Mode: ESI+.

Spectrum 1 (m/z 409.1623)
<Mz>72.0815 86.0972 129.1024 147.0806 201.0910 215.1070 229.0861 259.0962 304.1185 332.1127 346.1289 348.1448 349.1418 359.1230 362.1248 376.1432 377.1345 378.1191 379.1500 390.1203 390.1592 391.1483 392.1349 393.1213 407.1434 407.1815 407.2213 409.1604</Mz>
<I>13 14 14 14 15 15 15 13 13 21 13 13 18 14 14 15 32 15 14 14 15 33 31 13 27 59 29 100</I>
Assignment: Losses from the precursor: NH3 to 392.1349, CH5N to 378.1191, CH4O to 377.1345, C2H4O2 to 349.1418. By mass alone: 86.0972 C5H12N+, 72.0815 C4H10N+. No formula scored well. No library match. It comes off at 4.2 min.

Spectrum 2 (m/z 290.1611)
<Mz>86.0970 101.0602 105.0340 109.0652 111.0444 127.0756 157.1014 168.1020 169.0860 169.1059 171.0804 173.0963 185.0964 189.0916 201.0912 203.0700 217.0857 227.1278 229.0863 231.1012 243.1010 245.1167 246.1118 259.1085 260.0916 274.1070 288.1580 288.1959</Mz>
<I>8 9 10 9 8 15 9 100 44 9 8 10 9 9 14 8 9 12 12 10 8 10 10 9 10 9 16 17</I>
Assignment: Tentative composition C13H24NO6+. This scan alone may not settle the call. It comes off at 4.2 min.
Peak assignments: m/z 86.0970 C5H12N+; m/z 101.0602 C5H9O2+; m/z 105.0340 C7H5O+; m/z 109.0652 C7H9O+; m/z 111.0444 C6H7O2+; m/z 127.0756 C7H11O2+; m/z 157.1014 C12H13+; m/z 168.1020 C9H14NO2+; m/z 169.0860 C9H13O3+; m/z 171.0804 C12H11O+; m/z 173.0963 C12H13O+; m/z 189.0916 C12H13O2+; m/z 201.0912 C13H13O2+ (loss of H11NO4); m/z 227.1278 C12H19O4+ (loss of CH5NO2)

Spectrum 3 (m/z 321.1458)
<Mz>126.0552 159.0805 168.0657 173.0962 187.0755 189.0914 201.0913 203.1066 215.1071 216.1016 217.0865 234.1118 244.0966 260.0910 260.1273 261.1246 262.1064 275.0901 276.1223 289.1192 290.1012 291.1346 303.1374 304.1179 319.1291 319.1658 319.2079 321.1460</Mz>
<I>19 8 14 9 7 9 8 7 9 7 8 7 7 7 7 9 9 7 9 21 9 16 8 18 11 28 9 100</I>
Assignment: Tentative composition C16H21N2O5+. It comes off at 4.2 min.
Peak assignments: m/z 126.0552 C6H8NO2+; m/z 159.0805 C11H11O+; m/z 168.0657 C8H10NO3+; m/z 173.0962 C12H13O+; m/z 187.0755 C12H11O2+; m/z 189.0914 C12H13O2+; m/z 201.0913 C13H13O2+; m/z 203.1066 C13H15O2+; m/z 215.1071 C14H15O2+; m/z 216.1016 C13H14NO2+; m/z 217.0865 C13H13O3+; m/z 234.1118 C13H16NO3+ (loss of C3H5NO2); m/z 244.0966 C14H14NO3+ (loss of C2H7NO2); m/z 260.0910 C14H14NO4+ (loss of C2H7NO); m/z 260.1273 C15H18NO3+ (loss of CH3NO2); m/z 261.1246 C14H17N2O3+ (loss of C2H4O2); m/z 276.1223 C15H18NO4+ (loss of CH3NO); m/z 289.1192 C15H17N2O4+ (loss of CH4O); m/z 291.1346 C15H19N2O4+ (loss of CH2O); m/z 304.1179 C16H18NO5+ (loss of NH3); m/z 321.1460 C16H21N2O5+ precursor

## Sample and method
Listed for the study as a whole: Synechococcus, environmental samples
Mass spectrometer: Q Exactive HF-X
Preparation in this study: Solid-phase extracted (PPL) marine DOM samples; LC-MS/MS on Q Exactive HF-X, positive ionisation, MS2 acquisition.
Run details: method: positive mode, MS2, Q Exactive HF-X
Title: DOM Interlab-LCMS 2021 - lab 18
Accession: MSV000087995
